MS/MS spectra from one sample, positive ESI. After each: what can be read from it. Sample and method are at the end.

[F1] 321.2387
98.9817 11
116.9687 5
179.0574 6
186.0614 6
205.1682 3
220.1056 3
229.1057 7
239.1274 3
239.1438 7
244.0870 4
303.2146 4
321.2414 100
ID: Tentative composition C18H34NaO3+. Another ion of the same compound would help confirm this. Observed at 53 s.

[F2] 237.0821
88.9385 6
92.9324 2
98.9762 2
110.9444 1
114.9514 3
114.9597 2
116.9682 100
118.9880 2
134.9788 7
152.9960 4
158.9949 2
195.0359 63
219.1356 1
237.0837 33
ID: Likely calcium adduct ion: CaC8H21O3S+. Observed at 55 s.

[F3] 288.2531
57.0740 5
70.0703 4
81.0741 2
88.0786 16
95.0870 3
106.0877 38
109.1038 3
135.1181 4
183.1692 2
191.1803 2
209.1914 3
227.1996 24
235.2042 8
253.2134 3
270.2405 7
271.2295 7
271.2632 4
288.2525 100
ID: Composition C16H34NO3+; not identified further. A better scan would help confirm this. Observed at 55 s.

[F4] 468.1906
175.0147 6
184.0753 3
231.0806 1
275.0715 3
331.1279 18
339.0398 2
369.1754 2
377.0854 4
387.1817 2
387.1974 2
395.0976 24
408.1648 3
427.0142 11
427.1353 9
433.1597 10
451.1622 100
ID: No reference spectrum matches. No confident formula. Observed at 56 s.

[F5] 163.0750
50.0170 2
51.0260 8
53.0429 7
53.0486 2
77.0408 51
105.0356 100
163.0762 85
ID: Tentative composition C10H11O2+. A better scan would help confirm this. Much of the strong signal is not assigned to this ion. Observed at 57 s.

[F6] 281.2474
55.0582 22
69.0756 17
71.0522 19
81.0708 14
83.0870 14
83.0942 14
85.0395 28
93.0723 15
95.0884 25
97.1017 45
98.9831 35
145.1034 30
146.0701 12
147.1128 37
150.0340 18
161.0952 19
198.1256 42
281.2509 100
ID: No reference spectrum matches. No confident formula. By mass alone: 97.1017 C7H13+, 81.0708 C6H9+. Observed at 58 s.

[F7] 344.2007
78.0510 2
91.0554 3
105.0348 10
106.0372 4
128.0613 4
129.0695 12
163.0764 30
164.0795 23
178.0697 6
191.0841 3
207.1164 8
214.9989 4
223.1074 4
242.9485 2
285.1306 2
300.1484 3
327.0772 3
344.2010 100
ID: Tentative composition C24H26NO+. Observed at 58 s.

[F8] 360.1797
105.0344 22 "C7H5O+"
163.0754 100 "C10H11O2+ (C10H15NO3 lost)"
214.9507 2
343.1550 18 "C20H23O5+ (NH3 lost)"
360.1809 3 "precursor"
ID: Tentatively Di(propylene glycol) dibenzoate, CC(COCC(C)OC(=O)c1ccccc1)OC(=O)c1ccccc1 or a related isomer (C20H22O5, [M+NH4]+). Observed at 58 s.
Ranked candidates for C20H22O5 [M+NH4]+: Di(propylene glycol) dibenzoate, CC(COCC(C)OC(=O)c1ccccc1)OC(=O)c1ccccc1, p=0.29 | 2-(2-benzoyloxypropoxy)propyl benzoate, CC(COC(=O)c1ccccc1)OCC(C)OC(=O)c1ccccc1, p=0.10 | 2-(1-benzoyloxypropan-2-yloxy)propyl benzoate, CC(COC(=O)c1ccccc1)OC(C)COC(=O)c1ccccc1, p=0.08 | 3-(3-benzoyloxypropoxy)propyl benzoate, O=C(OCCCOCCCOC(=O)c1ccccc1)c1ccccc1, p=0.07 | other, p=0.46

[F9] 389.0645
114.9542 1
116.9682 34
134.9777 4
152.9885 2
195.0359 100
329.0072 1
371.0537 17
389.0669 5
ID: The ion at 195.0359 would be the monomer if this is a proton-bound dimer. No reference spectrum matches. No confident formula. Observed at 58 s.

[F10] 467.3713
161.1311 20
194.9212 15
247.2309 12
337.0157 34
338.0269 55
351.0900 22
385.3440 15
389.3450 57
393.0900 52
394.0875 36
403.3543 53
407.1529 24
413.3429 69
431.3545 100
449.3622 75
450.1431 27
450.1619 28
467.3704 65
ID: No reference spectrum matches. Ranked ion formulas (unconfirmed): C28H51O5+ 0.67. If right, neutral C28H50O5, [M+H]+. Assuming C28H51O5+: peaks explained: 449.3622 C28H49O4+, 431.3545 C28H47O3+, 413.3429 C28H45O2+. Losses from the precursor: H2O to 449.3622, 3 H2O to 413.3429. Observed at 59 s.

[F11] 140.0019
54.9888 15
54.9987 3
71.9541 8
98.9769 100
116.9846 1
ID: Likely inorganic or metal-containing ion. Observed at 63 s.

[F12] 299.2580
57.0741 9
59.0634 7
71.0897 10
81.0695 8 "C6H9+"
83.0873 11
97.1009 6 "C7H13+"
130.9379 21
149.1328 7 "C11H17+ (C7H18O3 lost)"
187.0005 11
207.1723 6
235.2442 12 "C17H31+ (CH2O2 + H2O lost)"
238.9983 19
243.0666 14
245.2247 10
263.2412 15
281.2467 100 "C18H33O2+ (H2O lost)"
281.2707 18
299.2604 36 "precursor"
ID: C18H35O3+; most likely C18H34O3 as [M+H]+. No structure assigned. A better scan would help confirm this. Observed at 63 s.
Ranked candidates: 10-Oxooctadecanoic acid, CCCCCCCCC(=O)CCCCCCCCC(=O)O as [M+H]+, p=0.06 | 12-Oxooctadecanoic acid, CCCCCCC(=O)CCCCCCCCCCC(=O)O as [M+H]+, p=0.03 | 9,10-Dihydroxystearic acid, CCCCCCCCC(O)C(O)CCCCCCCC(=O)O as [M+H-H2O]+, p=0.03 | other, p=0.88

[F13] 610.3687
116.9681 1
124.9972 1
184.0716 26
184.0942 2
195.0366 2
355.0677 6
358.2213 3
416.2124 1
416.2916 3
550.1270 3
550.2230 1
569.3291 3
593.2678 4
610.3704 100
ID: Tentative composition C29H57NO10P+. Observed at 65 s.

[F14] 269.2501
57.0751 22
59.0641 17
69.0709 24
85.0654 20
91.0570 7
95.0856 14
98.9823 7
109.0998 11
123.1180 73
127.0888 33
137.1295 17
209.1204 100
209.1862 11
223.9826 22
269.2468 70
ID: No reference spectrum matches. No confident formula. By mass alone: 123.1180 C9H15+, 69.0709 C5H9+. Observed at 65 s.

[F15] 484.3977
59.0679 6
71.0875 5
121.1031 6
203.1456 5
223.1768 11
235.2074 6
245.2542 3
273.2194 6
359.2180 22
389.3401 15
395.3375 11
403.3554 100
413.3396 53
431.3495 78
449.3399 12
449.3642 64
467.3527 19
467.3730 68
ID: Composition C28H54NO5+; not identified further. A better scan would help confirm this. Observed at 66 s.

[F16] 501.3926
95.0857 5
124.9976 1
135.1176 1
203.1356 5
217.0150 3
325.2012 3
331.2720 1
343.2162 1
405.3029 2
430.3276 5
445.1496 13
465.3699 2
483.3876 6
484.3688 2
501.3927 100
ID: Tentative composition C32H53O4+. A better scan would help confirm this. Observed at 67 s.

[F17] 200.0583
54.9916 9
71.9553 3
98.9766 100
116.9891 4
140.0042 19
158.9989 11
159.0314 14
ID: Likely calcium adduct ion: CaC7H14NO3+. Observed at 68 s.

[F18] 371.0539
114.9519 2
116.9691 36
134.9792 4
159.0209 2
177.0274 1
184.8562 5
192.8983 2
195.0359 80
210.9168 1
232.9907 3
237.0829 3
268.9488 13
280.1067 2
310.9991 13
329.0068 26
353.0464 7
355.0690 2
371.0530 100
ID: Likely metal adduct ion. Observed at 73 s.

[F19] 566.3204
104.1083 5 "C5H14NO+"
116.9677 1
146.9819 4 "C2H5NaO4P+"
195.0364 4
196.0389 2
310.9966 1
329.0058 2
330.0114 3
361.2739 1
371.0544 5
372.0312 1
372.0575 12
383.2596 2
463.2242 2
483.2534 1
507.2478 60 "C25H41NaO7P+ (C3H9N lost)"
564.5531 1
566.3207 100 "precursor"
ID: C28H50NNaO7P+; most likely C28H50NO7P as [M+Na]+. No structure assigned. Class: Glycerophospholipids. Observed at 76 s.

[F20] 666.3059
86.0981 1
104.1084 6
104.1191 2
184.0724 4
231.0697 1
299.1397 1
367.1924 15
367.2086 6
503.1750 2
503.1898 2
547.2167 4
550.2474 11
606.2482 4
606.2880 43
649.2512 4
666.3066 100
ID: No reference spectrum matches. No confident formula. Losses from the precursor: C2H4O2 to 606.2880. By mass alone: 104.1191 C4H14N3+. Observed at 77 s.

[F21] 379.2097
57.0760 4
113.1301 6
121.0269 9
149.0240 100 "C8H5O3+"
195.0396 30
196.9426 11
249.0742 8
261.1497 21 "C16H21O3+ (C5H10O3 lost)"
379.2089 15 "precursor"
ID: C21H31O6+; most likely C21H30O6 as [M+H]+. No structure assigned. Class: Benzene and substituted derivatives. A better scan would help confirm this. Observed at 78 s.

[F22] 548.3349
86.0990 1
125.0012 3
166.0612 1
184.0731 65 "C5H15NO4P+"
286.1057 1
365.2725 1
428.0132 1
445.2427 1
487.1971 1
487.2216 2
487.2527 1
505.2291 11
548.3353 100 "precursor"
ID: Tentative composition C27H51NO8P+. Observed at 81 s.

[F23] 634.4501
133.0860 3 "C6H13O3+"
177.1113 2
221.1437 3
247.2059 3 "C17H27O+"
253.1469 1
256.1181 1
291.2353 4
300.1387 1
335.2555 1
379.3024 1
502.2616 1
517.2330 1
574.2693 5
575.2417 2
575.2951 1
616.2416 3
617.4294 25 "C33H61O10+ (NH3 lost)"
634.4539 100 "precursor"
ID: [M+NH4]+ of C33H60O10, probably Nonoxynol-9, CCCCCCCCCc1ccc(OCCOCCOCCOCCOCCOCCOCCOCCOCCO)cc1. Class: Phenol ethers. Observed at 82 s.
Ranked candidates for C33H60O10 [M+NH4]+: Nonoxynol-9, CCCCCCCCCc1ccc(OCCOCCOCCOCCOCCOCCOCCOCCOCCO)cc1, p=0.82 | CCC(C)CC(C)(CC)c1ccc(OCCOCCOCCOCCOCCOCCOCCOCCOCCO)cc1, p=0.04 | other, p=0.14

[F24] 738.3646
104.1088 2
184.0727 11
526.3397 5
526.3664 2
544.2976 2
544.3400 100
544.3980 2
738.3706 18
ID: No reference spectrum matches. Ranked ion formulas (unconfirmed): C30H61NO17P+ 0.12. Observed at 82 s.

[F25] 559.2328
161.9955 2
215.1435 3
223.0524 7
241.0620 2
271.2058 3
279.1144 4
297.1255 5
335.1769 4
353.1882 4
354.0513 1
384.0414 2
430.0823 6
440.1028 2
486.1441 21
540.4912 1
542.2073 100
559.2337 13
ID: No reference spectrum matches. Ranked ion formulas (unconfirmed): C34H31N4O4+ 0.45. Losses from the precursor: NH3 to 542.2073. Observed at 86 s.

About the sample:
Species: Homo sapiens
Method: QTOF positive mode
Material: plasma
Title: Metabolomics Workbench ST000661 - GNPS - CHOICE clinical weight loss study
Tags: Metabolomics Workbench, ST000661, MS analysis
